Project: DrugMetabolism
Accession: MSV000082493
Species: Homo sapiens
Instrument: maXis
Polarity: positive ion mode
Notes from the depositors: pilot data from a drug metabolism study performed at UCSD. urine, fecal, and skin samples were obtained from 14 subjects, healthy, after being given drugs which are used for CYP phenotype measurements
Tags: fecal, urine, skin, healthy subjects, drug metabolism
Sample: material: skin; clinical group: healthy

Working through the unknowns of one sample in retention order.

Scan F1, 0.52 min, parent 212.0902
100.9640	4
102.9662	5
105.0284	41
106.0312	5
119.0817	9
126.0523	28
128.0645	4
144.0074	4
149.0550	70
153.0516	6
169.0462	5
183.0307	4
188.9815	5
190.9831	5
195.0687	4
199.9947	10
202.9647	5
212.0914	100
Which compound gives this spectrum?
Likely formula C10H10O4 ([M+NH4]+, ion C10H14NO4+). Much of the strong signal is not assigned to this ion.

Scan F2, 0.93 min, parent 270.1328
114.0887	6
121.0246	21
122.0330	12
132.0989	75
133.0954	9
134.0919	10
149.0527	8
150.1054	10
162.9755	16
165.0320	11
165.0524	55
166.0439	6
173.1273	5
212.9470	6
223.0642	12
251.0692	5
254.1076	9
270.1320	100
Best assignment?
Composition C13H20NO5+; not identified further. A better scan would help confirm this.

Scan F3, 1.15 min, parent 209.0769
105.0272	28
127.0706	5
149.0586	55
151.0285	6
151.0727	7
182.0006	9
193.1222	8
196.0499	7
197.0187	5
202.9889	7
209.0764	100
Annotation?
Best ion formula, uncertain: C9H14NaO4+. A better scan would help confirm this.

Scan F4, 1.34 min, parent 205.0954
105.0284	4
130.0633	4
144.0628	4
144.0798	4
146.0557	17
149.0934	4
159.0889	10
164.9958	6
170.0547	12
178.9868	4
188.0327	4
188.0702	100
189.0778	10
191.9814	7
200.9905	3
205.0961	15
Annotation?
Likely Tryptophan, NC(Cc1c[nH]c2ccccc12)C(=O)O (C11H12N2O2, [M+H]+). A better scan would help confirm this. (p = 0.72).
Chance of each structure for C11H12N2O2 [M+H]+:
  Tryptophan, NC(Cc1c[nH]c2ccccc12)C(=O)O 72%
  something else 28%
Fragment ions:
  144.0798 C10H10N+ (loss of CH3NO2)
  188.0702 C11H10NO2+ (loss of NH3)
  205.0961 C11H13N2O2+ precursor

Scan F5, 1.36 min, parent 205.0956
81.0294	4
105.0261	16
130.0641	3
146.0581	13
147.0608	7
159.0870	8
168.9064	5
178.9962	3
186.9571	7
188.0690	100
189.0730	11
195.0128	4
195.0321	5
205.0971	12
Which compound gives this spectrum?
Tentatively Tryptophan, NC(Cc1c[nH]c2ccccc12)C(=O)O or a related isomer (C11H12N2O2, [M+H]+). A better scan would help confirm this. (p = 0.62).
Chance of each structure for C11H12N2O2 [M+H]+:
  Tryptophan, NC(Cc1c[nH]c2ccccc12)C(=O)O 41%
  2-(1H-indol-3-ylmethylamino)acetic acid, O=C(O)CNCc1c[nH]c2ccccc12 9%
  something else 50%
Fragment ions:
  146.0581 C9H8NO+ (loss of C2H5NO)
  188.0690 C11H10NO2+ (loss of NH3)
  205.0971 C11H13N2O2+ precursor

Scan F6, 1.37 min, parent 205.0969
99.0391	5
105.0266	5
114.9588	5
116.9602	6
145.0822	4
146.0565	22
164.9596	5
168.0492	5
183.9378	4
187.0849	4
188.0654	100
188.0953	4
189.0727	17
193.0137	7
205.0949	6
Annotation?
Composition C11H13N2O2+; not identified further. A better scan would help confirm this. Much of the strong signal is not assigned to this ion.

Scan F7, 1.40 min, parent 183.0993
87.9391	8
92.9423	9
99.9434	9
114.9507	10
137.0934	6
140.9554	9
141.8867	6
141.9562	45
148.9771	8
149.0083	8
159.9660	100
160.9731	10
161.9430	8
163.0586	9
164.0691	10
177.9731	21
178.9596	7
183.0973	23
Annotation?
Likely inorganic or metal-containing ion. A better scan would help confirm this. (p = 0.78)

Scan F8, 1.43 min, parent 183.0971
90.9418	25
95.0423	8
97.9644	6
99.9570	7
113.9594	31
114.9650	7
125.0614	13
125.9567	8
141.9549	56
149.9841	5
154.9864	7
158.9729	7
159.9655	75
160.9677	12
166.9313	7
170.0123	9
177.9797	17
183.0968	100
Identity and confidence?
Likely inorganic or metal-containing ion. (p = 0.80)

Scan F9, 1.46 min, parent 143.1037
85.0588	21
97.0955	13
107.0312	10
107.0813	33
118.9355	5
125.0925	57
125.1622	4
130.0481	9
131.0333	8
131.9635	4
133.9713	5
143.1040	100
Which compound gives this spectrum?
Best ion formula, uncertain: C6H16NaO2+. This ion alone may not settle the call. (p = 0.79).
Fragment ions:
  125.0925 C6H14NaO+ (loss of H2O)
  143.1040 C6H16NaO2+ precursor

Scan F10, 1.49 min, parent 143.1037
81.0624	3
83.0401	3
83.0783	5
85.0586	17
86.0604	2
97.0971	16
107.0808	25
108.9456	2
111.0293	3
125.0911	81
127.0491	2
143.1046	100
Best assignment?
Best ion formula, uncertain: C6H16NaO2+. This ion alone may not settle the call.

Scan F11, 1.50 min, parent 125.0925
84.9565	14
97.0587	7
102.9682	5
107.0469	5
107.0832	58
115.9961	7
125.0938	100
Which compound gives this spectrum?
Best ion formula, uncertain: C6H14NaO+. (p = 0.69).
Chance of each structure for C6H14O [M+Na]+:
  2-Hexanol, CCCCC(C)O 17%
  1-Hexanol, CCCCCCO 16%
  3-Hexanol, CCCC(O)CC 7%
  Ethyl tert-butyl ether, CCOC(C)(C)C 4%
  3-Methyl-2-pentanol, CCC(C)C(C)O 3%
  something else 53%

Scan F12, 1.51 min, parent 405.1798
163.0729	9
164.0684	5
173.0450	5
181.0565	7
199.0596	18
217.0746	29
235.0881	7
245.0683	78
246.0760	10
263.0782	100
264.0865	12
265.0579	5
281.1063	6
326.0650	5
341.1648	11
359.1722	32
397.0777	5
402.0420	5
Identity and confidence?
Best ion formula, uncertain: C24H25N2O4+. A better scan would help confirm this. (p = 0.73).
Fragment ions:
  163.0729 C10H11O2+
  164.0684 C9H10NO2+
  217.0746 C15H9N2+ (loss of C9H16O4)
  245.0683 C16H9N2O+ (loss of C8H16O3)
  246.0760 C13H12NO4+ (loss of C11H13N)
  263.0782 C16H11N2O2+ (loss of C8H14O2)
  265.0579 C15H9N2O3+ (loss of C9H16O)
  341.1648 C23H21N2O+ (loss of CH2O2 + H2O)
  359.1722 C23H23N2O2+ (loss of CH2O2)

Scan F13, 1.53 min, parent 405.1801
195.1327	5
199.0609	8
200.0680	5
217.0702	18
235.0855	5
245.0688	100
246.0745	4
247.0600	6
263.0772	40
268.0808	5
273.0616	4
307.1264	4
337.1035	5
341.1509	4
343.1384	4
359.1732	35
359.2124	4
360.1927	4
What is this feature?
Best ion formula, uncertain: C24H25N2O4+. A better scan would help confirm this. (p = 0.72).
Fragment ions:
  200.0680 C12H10NO2+
  235.0855 C15H11N2O+ (loss of C9H14O3)
  245.0688 C16H9N2O+ (loss of C8H16O3)
  359.1732 C23H23N2O2+ (loss of CH2O2)

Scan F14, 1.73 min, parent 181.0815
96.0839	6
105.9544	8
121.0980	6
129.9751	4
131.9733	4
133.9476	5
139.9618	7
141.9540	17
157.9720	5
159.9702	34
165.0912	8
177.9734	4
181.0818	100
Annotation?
Likely inorganic or metal-containing ion. A better scan would help confirm this. (p = 0.63)

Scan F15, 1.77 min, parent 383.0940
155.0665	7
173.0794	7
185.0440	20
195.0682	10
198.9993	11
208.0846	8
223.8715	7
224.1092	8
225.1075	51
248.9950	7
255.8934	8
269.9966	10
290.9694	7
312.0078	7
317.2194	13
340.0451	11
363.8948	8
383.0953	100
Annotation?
Best ion formula, uncertain: C15H20NaO10+. A better scan would help confirm this.

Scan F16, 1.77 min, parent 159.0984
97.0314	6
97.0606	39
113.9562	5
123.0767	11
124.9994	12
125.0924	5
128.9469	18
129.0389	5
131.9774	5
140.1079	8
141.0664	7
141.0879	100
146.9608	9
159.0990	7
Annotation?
Best ion formula, uncertain: C6H16NaO3+. This ion alone may not settle the call. (p = 0.57).
Fragment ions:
  97.0606 C4H10NaO+ (loss of C2H6O2)
  141.0879 C6H14NaO2+ (loss of H2O)
  159.0990 C6H16NaO3+ precursor

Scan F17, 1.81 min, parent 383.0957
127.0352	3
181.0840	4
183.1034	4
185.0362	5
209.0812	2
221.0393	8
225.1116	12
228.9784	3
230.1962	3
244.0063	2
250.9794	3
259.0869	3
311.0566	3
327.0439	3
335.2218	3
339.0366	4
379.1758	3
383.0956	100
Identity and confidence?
Best ion formula, uncertain: C15H20NaO10+. A better scan would help confirm this. (p = 0.80).
Fragment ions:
  127.0352 C4H8NaO3+
  209.0812 C11H13O4+ (loss of C4H7NaO6)
  221.0393 C9H10NaO5+ (loss of C6H10O5)
  225.1116 C12H17O4+ (loss of C3H3NaO6)
  383.0956 C15H20NaO10+ precursor

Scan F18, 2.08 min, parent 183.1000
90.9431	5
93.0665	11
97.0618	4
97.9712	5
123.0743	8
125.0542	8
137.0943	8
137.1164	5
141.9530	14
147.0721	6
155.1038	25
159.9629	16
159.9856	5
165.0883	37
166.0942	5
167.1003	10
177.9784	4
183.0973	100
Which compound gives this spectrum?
Precursor loses H2O to 165.0883, CO to 155.1038, CH2O2 to 137.0943.

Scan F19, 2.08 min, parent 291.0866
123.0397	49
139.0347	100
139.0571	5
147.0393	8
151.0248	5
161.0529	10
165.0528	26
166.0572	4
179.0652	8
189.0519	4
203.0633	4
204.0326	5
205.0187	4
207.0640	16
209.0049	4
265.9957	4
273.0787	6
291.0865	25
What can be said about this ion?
Composition C15H15O6+; not identified further. A better scan would help confirm this. Much of the strong signal is not assigned to this ion.

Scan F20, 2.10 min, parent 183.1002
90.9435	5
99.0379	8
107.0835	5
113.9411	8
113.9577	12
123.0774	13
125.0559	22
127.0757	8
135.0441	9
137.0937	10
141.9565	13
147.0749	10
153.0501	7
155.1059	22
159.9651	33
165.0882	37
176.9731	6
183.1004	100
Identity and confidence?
Composition C10H15O3+; not identified further. A better scan would help confirm this.

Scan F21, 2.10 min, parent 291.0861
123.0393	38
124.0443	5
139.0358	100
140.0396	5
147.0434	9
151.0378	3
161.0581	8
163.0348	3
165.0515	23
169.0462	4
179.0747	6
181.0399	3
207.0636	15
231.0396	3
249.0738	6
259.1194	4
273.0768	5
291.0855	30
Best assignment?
Composition C15H15O6+; not identified further. A better scan would help confirm this. Much of the strong signal is not assigned to this ion.

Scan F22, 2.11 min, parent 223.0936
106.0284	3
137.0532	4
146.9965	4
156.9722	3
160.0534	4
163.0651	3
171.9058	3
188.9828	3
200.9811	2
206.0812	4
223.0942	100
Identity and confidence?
Best ion formula, uncertain: C10H16NaO4+. A better scan would help confirm this.

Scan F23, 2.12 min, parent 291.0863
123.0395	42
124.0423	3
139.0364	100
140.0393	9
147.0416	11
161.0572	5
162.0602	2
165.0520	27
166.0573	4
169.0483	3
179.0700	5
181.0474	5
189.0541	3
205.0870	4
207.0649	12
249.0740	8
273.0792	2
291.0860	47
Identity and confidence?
Composition C15H15O6+; not identified further. A better scan would help confirm this. Much of the strong signal is not assigned to this ion.

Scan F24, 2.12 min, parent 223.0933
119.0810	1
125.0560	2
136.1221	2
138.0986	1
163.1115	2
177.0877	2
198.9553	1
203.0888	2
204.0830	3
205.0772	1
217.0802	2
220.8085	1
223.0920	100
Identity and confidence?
Composition C10H16NaO4+; not identified further. A better scan would help confirm this.

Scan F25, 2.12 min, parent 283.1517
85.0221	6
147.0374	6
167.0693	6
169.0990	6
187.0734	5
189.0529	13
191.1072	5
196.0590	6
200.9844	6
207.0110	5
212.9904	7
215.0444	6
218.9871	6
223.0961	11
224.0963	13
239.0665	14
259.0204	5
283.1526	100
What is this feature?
Best ion formula, uncertain: C15H23O5+. A better scan would help confirm this.
